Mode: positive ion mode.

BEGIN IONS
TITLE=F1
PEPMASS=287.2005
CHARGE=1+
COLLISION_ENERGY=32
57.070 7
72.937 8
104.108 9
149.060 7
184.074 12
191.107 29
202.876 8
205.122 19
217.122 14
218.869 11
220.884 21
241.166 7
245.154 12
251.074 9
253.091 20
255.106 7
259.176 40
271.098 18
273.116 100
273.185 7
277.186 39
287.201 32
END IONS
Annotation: Tentative composition C19H27O2+. This scan alone may not settle the call. Much of the strong signal is not assigned to this ion. The spectrum may be mixed. tR 15.1 min.

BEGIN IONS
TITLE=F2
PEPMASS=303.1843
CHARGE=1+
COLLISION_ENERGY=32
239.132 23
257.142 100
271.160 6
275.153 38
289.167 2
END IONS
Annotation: Reads as metal adduct ion. Estimated probability 0.65. tR 15.1 min.

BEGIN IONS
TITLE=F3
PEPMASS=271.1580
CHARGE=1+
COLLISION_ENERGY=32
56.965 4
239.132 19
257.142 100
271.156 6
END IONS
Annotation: Likely calcium adduct ion: CaC13H27O3+. Estimated probability 0.82. tR 15.1 min.

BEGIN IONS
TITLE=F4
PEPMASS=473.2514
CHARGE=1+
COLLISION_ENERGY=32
81.070 2
93.070 3
95.086 2
107.086 3
147.118 2
157.010 3
161.133 2
163.000 16 C6H4NaO4+
181.011 7 C6H6NaO5+
199.022 85 C6H8NaO6+
217.032 13 C6H10NaO7+
473.251 100 C25H38NaO7+ precursor
END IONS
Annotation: [M+Na]+ of C25H38O7; a weak lead is CC12C=CCC1C1CCC3CC(OC4OC(C(=O)O)C(O)C(O)C4O)CCC3(C)C1CC2 or something close to it. Estimated probability 0.50. tR 15.1 min.
Structure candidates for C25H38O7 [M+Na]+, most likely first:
  CC12C=CCC1C1CCC3CC(OC4OC(C(=O)O)C(O)C(O)C4O)CCC3(C)C1CC2 (0.50)
  none of these (0.50)

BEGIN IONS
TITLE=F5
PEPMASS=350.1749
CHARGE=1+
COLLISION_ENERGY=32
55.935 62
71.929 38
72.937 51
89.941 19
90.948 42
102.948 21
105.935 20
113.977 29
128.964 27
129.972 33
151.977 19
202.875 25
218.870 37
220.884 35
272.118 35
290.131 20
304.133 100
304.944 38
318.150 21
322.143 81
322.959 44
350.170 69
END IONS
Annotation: Likely iron adduct ion: FeC15H34O5+. Estimated probability 0.83. tR 15.1 min.

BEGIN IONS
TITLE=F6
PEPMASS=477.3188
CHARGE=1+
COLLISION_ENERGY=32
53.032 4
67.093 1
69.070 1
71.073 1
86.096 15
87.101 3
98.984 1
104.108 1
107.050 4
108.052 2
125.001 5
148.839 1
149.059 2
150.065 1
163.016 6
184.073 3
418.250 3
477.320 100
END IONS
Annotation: By mass alone: 104.108 C5H14NO+, 86.096 C5H12N+, 69.070 C5H9+. No confident formula. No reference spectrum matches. tR 15.2 min.

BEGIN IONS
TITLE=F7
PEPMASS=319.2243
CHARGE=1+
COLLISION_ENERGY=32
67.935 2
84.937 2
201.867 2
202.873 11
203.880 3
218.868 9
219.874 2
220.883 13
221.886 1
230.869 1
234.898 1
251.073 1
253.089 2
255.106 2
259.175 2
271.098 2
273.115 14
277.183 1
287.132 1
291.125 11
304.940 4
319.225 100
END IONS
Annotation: The ion is C18H32NaO3+. Another ion of the same compound would help confirm this. tR 15.2 min.

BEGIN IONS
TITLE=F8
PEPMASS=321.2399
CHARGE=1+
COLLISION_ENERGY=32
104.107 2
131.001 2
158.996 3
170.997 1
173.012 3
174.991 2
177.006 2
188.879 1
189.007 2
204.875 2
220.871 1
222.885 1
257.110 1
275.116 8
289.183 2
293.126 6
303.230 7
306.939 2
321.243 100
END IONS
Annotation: Losses from the precursor: H2O to 303.230. By mass alone: 104.107 C5H14NO+. Possible markers: 104.107 (choline). No confident formula. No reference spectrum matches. tR 15.2 min.

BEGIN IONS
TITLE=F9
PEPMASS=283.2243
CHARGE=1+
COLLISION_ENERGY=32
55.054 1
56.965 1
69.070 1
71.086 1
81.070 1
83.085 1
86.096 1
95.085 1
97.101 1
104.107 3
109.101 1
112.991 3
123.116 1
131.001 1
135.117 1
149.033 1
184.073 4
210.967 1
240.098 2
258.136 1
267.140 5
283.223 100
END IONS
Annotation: By mass alone: 104.107 C5H14NO+, 83.085 C6H11+, 81.070 C6H9+, 71.086 C5H11+, 69.070 C5H9+, 55.054 C4H7+. Possible markers: 104.107 (choline). No confident formula. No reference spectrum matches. tR 15.2 min.

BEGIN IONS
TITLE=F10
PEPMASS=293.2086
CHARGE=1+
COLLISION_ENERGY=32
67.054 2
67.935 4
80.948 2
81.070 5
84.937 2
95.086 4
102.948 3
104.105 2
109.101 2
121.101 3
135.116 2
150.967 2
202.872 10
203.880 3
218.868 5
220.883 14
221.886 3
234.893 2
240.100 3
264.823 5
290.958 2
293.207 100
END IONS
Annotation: By mass alone: 109.101 C8H13+, 95.086 C7H11+, 81.070 C6H9+, 67.054 C5H7+. No confident formula. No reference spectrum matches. tR 15.2 min.

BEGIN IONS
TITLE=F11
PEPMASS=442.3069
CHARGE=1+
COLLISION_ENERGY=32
80.948 3
90.055 21 C3H8NO2+
114.066 3
132.077 100 C4H10N3O2+
259.056 3
301.141 3
371.183 11
442.306 48 C26H40N3O3+ precursor
END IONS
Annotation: Tentative composition C26H40N3O3+. Class: Carboxylic acids and derivatives. Estimated probability 0.66. tR 15.2 min.

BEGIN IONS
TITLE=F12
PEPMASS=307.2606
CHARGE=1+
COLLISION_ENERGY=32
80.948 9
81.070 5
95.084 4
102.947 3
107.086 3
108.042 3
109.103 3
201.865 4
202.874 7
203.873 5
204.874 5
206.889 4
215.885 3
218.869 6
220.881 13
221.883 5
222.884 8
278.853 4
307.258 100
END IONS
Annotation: By mass alone: 107.086 C8H11+, 81.070 C6H9+. No confident formula. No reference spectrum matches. The spectrum may be mixed. tR 15.2 min.

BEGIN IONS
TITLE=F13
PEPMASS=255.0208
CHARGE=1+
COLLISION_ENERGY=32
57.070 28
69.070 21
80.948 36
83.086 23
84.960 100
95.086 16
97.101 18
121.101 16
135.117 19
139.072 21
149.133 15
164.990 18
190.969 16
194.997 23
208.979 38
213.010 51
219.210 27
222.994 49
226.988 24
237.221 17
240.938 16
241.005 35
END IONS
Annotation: Losses from the precursor: CH4O to 222.994, C2H2O to 213.010, C2H6O to 208.979. No confident formula. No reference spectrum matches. The spectrum may be mixed. tR 15.2 min.

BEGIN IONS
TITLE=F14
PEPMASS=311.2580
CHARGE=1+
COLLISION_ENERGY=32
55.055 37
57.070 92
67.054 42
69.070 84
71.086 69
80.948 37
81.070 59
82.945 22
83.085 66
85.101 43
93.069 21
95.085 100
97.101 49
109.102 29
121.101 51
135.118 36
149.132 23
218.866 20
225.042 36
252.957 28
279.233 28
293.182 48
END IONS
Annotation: By mass alone: 121.101 C9H13+, 109.102 C8H13+, 97.101 C7H13+, 95.085 C7H11+, 85.101 C6H13+, 83.085 C6H11+, 81.070 C6H9+, 71.086 C5H11+, 69.070 C5H9+, 67.054 C5H7+, 57.070 C4H9+, 55.055 C4H7+. No confident formula. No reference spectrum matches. The spectrum may be mixed. tR 15.2 min.

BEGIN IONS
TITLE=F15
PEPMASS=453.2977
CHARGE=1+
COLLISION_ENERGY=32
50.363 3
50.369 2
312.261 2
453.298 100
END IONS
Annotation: The ion is C27H42NaO4+. Another ion of the same compound would help confirm this. tR 15.2 min.

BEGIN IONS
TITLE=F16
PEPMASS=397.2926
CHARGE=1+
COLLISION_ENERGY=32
80.948 1
81.070 2 C6H9+
93.070 1 C7H9+
95.086 2 C7H11+
97.101 1 C7H13+
105.070 1 C8H9+
107.086 1 C8H11+
109.101 1 C8H13+
119.085 1 C9H11+
121.101 1 C9H13+
131.086 1 C10H11+
133.101 2 C10H13+
145.101 3 C11H13+
147.117 2 C11H15+
159.117 4 C12H15+
161.133 1 C12H17+
173.133 1 C13H17+
199.150 1
213.164 1 C16H21+
227.180 1
241.195 1
397.295 100 C23H41O5+ precursor
END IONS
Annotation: Tentative composition C23H41O5+. Estimated probability 0.79. tR 15.2 min.

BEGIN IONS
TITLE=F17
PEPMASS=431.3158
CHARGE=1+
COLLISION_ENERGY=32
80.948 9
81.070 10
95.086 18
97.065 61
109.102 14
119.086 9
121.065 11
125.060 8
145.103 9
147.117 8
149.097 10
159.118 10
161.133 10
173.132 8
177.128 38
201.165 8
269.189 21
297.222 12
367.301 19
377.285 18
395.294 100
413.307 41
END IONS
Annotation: Losses from the precursor: 3 H2O to 377.285. By mass alone: 147.117 C11H15+, 125.060 C7H9O2+, 121.065 C8H9O+, 109.102 C8H13+, 97.065 C6H9O+, 95.086 C7H11+, 81.070 C6H9+. No confident formula. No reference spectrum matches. tR 15.2 min.

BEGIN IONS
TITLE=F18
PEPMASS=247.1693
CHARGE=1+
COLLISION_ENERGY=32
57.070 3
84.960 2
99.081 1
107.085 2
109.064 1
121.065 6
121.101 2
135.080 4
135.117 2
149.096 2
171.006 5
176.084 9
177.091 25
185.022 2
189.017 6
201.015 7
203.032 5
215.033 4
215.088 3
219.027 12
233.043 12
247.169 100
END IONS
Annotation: Tentative composition C16H23O2+. tR 15.2 min.

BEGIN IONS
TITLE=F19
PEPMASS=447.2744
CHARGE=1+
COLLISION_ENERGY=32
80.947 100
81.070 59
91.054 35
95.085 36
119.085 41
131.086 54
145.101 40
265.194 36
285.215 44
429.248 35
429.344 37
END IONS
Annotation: Tentative composition C26H39O6+. tR 15.2 min.

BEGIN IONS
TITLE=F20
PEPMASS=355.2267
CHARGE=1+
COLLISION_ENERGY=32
54.973 12
57.070 14 C4H9+
73.047 38
81.071 11 C6H9+
83.085 12 C6H11+
91.058 39
95.086 15 C7H11+
104.107 14
107.086 13 C8H11+
109.101 14 C8H13+
177.127 73 C12H17O+
191.107 100 C12H15O2+
285.011 36
299.164 24 C19H23O3+ (C4H8 lost)
323.188 25
341.198 17
END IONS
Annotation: C23H31O3+; most likely C23H30O3 as [M+H]+. No structure assigned. Estimated probability 0.85. tR 15.3 min.

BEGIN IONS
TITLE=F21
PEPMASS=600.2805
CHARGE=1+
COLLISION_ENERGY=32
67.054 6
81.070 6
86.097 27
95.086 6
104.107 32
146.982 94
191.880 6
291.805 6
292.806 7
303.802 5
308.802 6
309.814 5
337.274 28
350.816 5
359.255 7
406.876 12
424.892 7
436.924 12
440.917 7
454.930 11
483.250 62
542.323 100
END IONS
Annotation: By mass alone: 104.107 C5H14NO+, 95.086 C7H11+, 86.097 C5H12N+, 81.070 C6H9+, 67.054 C5H7+. Possible markers: 104.107 (choline). No confident formula. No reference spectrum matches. tR 15.3 min.

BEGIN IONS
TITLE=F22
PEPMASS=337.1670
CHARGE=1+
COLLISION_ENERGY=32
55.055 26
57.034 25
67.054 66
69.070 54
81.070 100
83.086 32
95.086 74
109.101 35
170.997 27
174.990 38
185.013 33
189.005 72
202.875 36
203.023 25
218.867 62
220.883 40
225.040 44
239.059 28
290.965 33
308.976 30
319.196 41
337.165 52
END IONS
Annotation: By mass alone: 109.101 C8H13+, 95.086 C7H11+, 83.086 C6H11+, 81.070 C6H9+, 69.070 C5H9+, 67.054 C5H7+, 57.034 C3H5O+. No confident formula. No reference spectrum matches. The spectrum may be mixed. tR 15.3 min.

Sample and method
Organism or sample type: Homo sapiens
MS platform: Thermo Q Exactive HF-X Orbitrap
Run type: standard
Material: NIST SRM 1950 blood plasma
Sample metadata: chromatography: Reversed phase; Acquity UPLC HSS T3 C18 (100 x 2.1mm, 1.8um)
Dataset: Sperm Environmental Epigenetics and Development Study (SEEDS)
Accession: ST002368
